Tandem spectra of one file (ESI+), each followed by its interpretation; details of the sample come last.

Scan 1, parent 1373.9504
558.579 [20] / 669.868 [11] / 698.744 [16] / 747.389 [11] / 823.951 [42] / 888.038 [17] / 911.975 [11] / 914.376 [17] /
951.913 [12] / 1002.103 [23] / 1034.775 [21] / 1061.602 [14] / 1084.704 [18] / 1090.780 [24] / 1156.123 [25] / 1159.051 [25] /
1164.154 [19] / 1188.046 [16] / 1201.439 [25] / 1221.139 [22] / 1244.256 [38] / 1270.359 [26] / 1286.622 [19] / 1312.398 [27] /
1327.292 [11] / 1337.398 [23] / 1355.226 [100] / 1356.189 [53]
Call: Tentative composition C75H139O17P2+. Another ion of the same compound would help confirm this. Some main peaks are unassigned, so the spectrum may be mixed. RT 24.5 min.

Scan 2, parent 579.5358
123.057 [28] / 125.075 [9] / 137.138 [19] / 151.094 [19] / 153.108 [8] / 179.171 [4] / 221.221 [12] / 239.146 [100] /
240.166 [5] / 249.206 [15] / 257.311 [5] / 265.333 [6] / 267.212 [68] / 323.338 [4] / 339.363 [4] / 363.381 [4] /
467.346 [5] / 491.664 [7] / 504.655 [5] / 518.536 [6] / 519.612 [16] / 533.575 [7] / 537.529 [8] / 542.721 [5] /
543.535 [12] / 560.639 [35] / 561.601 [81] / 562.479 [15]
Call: The ion is C37H71O4+. A better scan would help confirm this. Some main peaks are unassigned, so the spectrum may be mixed. RT 24.5 min.

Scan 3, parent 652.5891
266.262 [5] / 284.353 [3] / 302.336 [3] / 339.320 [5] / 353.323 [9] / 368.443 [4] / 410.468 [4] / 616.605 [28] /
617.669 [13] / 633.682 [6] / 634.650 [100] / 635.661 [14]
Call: Tentative composition C40H78NO5+. Some main peaks are unassigned, so the spectrum may be mixed. RT 24.0 min.

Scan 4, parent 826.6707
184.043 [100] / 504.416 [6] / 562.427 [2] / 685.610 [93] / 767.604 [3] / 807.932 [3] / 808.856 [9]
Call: Tentative composition C48H93NO7P+. Likely class: Glycerophospholipids. A better scan would help confirm this. Confidence 0.86. RT 23.9 min.

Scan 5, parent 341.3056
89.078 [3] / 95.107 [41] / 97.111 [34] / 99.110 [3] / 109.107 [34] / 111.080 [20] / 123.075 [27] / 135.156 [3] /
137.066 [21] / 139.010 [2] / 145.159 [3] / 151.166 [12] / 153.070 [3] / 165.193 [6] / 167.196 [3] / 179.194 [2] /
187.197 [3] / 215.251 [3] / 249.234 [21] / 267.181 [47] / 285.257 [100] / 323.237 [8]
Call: Tentative composition C21H41O3+. May be an in-source fragment. Some main peaks are unassigned, so the spectrum may be mixed. RT 24.4 min.

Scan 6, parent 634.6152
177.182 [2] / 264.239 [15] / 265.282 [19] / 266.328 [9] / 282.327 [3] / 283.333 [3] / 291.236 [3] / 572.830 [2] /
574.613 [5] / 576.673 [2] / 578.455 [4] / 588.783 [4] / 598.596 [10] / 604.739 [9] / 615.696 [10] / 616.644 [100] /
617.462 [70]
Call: Tentative composition C41H80NO3+. A better scan would help confirm this. Some main peaks are unassigned, so the spectrum may be mixed. RT 24.2 min.

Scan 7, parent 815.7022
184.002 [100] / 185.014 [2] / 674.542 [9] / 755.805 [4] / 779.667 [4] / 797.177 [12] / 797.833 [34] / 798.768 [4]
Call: A weak lead: SM 42:1;O2, C47H95N2O6P, [M+H]+. Confidence 0.60. RT 24.3 min.
Annotated peaks: 184.002 C3H7NO6P+

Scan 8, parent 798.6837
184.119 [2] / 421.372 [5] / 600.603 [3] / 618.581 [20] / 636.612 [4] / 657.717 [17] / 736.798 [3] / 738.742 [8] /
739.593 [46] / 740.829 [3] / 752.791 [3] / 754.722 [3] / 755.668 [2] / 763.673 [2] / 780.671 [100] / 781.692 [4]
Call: A weak lead: HexCer 41:1;O2, C47H91NO8, [M+H]+. Confidence 0.68. RT 24.2 min.
Annotated peaks: 618.581 C40H76NO3+ (C7H16O5 lost); 636.612 C44H78NO+ (C3H14O7 lost); 780.671 C47H90NO7+ (H2O lost)

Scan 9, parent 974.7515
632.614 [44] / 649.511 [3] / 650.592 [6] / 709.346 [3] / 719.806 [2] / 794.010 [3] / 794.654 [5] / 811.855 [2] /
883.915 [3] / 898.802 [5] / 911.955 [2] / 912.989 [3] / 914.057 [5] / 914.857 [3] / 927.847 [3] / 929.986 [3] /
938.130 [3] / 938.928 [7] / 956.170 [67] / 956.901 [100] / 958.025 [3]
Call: Tentative composition C54H104NO13+. A better scan would help confirm this. Some main peaks are unassigned, so the spectrum may be mixed. RT 24.2 min.

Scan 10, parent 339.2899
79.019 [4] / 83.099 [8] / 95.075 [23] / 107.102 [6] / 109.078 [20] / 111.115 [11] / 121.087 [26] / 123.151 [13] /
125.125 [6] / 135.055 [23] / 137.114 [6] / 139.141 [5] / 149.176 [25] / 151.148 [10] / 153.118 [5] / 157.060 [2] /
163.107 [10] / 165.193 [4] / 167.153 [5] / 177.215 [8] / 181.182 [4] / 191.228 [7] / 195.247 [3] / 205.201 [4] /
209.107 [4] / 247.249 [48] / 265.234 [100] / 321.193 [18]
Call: Tentative composition C21H39O3+. Some main peaks are unassigned, so the spectrum may be mixed. RT 24.5 min.

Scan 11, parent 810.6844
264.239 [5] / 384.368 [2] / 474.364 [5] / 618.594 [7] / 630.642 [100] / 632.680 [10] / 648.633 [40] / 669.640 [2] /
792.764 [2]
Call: Tentative composition C48H92NO8+. A better scan would help confirm this. RT 24.4 min.

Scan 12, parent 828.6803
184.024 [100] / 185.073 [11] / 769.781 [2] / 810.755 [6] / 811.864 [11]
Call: Tentative composition C48H95NO7P+. A better scan would help confirm this. RT 24.0 min.

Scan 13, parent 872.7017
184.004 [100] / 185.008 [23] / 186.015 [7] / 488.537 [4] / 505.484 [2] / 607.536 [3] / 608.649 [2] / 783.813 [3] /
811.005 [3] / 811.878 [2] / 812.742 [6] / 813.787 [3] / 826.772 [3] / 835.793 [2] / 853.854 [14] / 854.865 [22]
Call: A weak lead: PC 42:2, C50H96NO8P, [M+H]+. What was isolated is the M+2 isotope of that ion. Confidence 0.59. RT 24.3 min.

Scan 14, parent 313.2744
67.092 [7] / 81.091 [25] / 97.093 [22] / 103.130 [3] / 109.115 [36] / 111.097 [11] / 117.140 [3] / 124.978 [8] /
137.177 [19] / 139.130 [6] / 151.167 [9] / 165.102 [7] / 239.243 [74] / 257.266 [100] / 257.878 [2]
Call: Tentative composition C19H37O3+. A better scan would help confirm this. Some main peaks are unassigned, so the spectrum may be mixed. RT 24.4 min.

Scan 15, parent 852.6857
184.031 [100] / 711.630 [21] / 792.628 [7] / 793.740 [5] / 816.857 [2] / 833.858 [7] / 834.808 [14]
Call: Tentative composition C50H95NO7P+. Confidence 0.51. RT 24.2 min.
Annotated peaks: 711.630 C47H83O4+ (C3H12NO3P lost); 792.628 C47H87NO6P+ (C3H8O lost)

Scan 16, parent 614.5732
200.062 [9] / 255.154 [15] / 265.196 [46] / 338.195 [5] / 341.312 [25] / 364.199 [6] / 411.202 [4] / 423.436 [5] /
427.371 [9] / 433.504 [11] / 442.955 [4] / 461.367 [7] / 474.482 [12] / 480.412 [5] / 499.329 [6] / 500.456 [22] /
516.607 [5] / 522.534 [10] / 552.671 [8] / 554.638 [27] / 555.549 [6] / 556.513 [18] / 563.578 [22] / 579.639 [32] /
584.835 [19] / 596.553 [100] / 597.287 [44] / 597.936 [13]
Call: Tentative composition C37H76NO5+. RT 24.4 min.

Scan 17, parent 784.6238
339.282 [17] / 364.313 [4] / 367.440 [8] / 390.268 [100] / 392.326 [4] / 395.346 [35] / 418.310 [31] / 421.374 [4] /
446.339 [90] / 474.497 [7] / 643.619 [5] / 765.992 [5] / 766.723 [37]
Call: A weak lead: PE O-40:3, C45H86NO7P, [M+H]+. Confidence 0.57. RT 24.1 min.
Annotated peaks: 446.339 C24H49NO4P+; 643.619 C40H84O3P+ (C5H3NO4 lost)

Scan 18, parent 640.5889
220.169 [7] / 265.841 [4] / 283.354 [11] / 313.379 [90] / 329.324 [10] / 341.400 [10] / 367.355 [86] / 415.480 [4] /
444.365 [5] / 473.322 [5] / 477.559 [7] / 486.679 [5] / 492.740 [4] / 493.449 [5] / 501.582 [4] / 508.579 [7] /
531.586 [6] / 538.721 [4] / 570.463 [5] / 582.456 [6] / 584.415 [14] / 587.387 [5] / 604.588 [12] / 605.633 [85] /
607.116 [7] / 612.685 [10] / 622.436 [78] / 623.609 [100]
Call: Tentative composition C39H78NO5+. Some main peaks are unassigned, so the spectrum may be mixed. RT 24.4 min.

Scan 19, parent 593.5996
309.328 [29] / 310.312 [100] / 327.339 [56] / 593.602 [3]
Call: [M+H]+ of C38H76N2O2; probably CCCCCCCCCCCCCCCCCC(=O)NCCNC(=O)CCCCCCCCCCCCCCCCC or a near isomer. Likely class: Fatty Acyls. Confidence 0.75. RT 24.1 min.
Candidates for C38H76N2O2 [M+H]+, with the chance of each: CCCCCCCCCCCCCCCCCC(=O)NCCNC(=O)CCCCCCCCCCCCCCCCC, p=0.75; something else, p=0.25
Annotated peaks: 309.328 C20H41N2+; 310.312 C20H40NO+; 327.339 C20H43N2O+; 593.602 C38H77N2O2+ (precursor)

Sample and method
Species: Homo sapiens
Mass spectrometer: LTQ Orbitrap Velos
Time: 24 h
Material: cells
Strain: HEK293T-ACE2
Treatment: mock infection
Title: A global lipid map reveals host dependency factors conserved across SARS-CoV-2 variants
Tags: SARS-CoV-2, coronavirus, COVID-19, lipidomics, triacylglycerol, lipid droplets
